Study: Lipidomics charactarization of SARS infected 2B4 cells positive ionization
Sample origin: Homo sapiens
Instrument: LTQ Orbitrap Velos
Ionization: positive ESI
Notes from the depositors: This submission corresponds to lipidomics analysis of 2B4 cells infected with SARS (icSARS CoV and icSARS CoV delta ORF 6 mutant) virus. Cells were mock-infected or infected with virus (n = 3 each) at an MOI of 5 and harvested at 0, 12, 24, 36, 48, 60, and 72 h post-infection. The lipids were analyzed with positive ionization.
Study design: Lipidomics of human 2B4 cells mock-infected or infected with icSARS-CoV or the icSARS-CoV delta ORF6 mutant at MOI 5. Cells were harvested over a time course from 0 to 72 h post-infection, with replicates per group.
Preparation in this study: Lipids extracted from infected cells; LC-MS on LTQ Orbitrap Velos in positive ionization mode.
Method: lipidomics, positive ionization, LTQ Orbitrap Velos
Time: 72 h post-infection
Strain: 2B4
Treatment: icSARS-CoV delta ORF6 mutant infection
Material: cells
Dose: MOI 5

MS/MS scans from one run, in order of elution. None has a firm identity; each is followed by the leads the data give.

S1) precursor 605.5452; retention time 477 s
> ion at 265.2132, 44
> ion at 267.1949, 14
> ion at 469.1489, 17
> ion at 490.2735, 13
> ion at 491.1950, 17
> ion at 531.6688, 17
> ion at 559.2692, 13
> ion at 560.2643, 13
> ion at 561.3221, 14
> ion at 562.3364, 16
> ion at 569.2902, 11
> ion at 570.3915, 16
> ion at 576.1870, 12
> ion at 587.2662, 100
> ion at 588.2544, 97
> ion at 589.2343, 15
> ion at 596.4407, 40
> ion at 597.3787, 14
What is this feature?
Tentative composition C39H73O4+. Some main peaks are unassigned, so the spectrum may be mixed.

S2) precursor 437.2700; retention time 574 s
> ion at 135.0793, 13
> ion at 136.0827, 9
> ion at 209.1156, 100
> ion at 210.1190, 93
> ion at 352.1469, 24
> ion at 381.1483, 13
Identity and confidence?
Ion formula C24H38NO6+; adduct and structure open. What was isolated is the M+1 isotope of that ion.

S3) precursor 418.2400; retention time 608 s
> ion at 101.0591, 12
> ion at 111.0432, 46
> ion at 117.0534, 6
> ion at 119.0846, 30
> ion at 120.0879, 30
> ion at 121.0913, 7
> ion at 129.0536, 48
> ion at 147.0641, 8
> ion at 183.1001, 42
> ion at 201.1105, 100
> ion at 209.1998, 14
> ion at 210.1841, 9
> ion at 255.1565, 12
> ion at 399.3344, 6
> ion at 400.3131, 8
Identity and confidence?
Reads as magnesium adduct ion (MgC17H38N4O4S+).
